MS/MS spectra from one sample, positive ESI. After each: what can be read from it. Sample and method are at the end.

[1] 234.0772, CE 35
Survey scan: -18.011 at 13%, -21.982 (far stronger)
52.0779 0.10
69.9023 0.09
112.0738 0.17 C4H11NNaO+ loss of C3H6O3S
128.9539 0.40
132.1045 0.09
144.9932 1.00 C3H6NaO3S+ loss of C4H11NO
147.8688 0.10
155.9907 0.11
201.8680 0.11
227.1582 0.11
234.0775 0.95 precursor
Result: Best ion formula, uncertain: C7H17NNaO4S+. Likely class: Organic sulfonic acids and derivatives. Retention time: 15.5 min.
Structure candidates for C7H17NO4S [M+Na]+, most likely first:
- 0.49 C[N+](C)(CCO)CCCS(=O)(=O)[O-]
- 0.51 something else

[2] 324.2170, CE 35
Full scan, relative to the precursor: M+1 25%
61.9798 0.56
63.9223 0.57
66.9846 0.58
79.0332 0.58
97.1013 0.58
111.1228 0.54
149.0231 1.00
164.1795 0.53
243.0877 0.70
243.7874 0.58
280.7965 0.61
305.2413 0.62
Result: Best ion formula, uncertain: C18H30NO4+. Much of the strong signal is not assigned to this ion. Retention time: 15.5 min.

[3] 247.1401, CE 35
56.8940 0.04
58.0660 0.07 C3H8N+ loss of C6H11N3O4
60.0565 0.09
70.0659 0.16 C4H8N+ loss of C5H11N3O4
95.0861 0.05 C7H11+ loss of C2H8N4O4
100.0763 0.56 C5H10NO+ loss of C4H9N3O3
111.9682 0.05
116.0710 0.14 C5H10NO2+ loss of C4H9N3O2
117.1026 0.17 C5H13N2O+ loss of C4H6N2O3
130.0979 0.08 C5H12N3O+ loss of C4H7NO3
158.0927 0.06 C6H12N3O2+ loss of C3H7NO2
174.9245 0.05
175.1193 1.00 C6H15N4O2+ loss of C3H4O2
176.1227 0.05
225.0434 0.07
229.1294 0.10
Result: Likely formula C9H18N4O4 ([M+H]+, ion C9H19N4O4+). Retention time: 15.5 min.

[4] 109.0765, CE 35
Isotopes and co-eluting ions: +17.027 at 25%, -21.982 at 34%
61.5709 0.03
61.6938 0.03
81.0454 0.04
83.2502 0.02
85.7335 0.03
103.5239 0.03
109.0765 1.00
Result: Best ion formula, uncertain: C6H9N2+. This scan alone may not settle the call. Retention time: 15.5 min.

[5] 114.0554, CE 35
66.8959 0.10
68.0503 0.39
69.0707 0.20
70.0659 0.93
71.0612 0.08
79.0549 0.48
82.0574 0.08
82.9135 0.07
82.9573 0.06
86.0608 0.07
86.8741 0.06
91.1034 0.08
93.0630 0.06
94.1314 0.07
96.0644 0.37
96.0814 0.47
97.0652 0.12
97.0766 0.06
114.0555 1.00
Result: Best ion formula, uncertain: C5H8NO2+. This ion alone may not settle the call. The spectrum may be mixed. Retention time: 15.6 min.

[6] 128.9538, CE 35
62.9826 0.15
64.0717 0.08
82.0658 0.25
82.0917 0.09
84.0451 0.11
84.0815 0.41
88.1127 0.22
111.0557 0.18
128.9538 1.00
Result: Unknown. Retention time: 15.6 min.

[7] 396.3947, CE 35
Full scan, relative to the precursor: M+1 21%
59.0613 1.00 C2H7N2+
75.9412 0.07
75.9942 0.06
82.9715 0.06
83.0332 0.06
127.8645 0.07
293.1961 0.07
294.1170 0.07
304.8648 0.08
381.3834 0.06
Result: Best ion formula, uncertain: C24H50N3O+. This ion alone may not settle the call. Retention time: 15.7 min.

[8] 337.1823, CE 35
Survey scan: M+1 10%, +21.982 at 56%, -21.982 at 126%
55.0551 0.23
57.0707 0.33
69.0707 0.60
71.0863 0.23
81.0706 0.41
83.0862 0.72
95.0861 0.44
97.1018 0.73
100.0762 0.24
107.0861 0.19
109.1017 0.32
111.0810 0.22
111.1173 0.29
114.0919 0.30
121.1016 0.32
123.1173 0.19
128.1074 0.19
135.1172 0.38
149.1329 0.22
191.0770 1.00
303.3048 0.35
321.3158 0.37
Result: By mass alone: 149.1329 C11H17+, 135.1172 C10H15+, 128.1074 C7H14NO+, 123.1173 C9H15+, 121.1016 C9H13+, 114.0919 C6H12NO+, 111.1173 C8H15+, 111.0810 C7H11O+, 109.1017 C8H13+, 107.0861 C8H11+, 100.0762 C5H10NO+, 97.1018 C7H13+, 95.0861 C7H11+, 83.0862 C6H11+, 81.0706 C6H9+, 71.0863 C5H11+, 69.0707 C5H9+. Retention time: 15.8 min.

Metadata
Sample origin: Bacteroides thetaiotaomicron
Instrument: Thermo Q-Exactive HF
Treatment: 13C-labelled inulin tracer
Material: microbial cells
Time: 24 h
Strain: ATCC 29148
Method: HILIC-HRMS
Sample: sample source: Bacteroides thetaiotaomicron cells
Title: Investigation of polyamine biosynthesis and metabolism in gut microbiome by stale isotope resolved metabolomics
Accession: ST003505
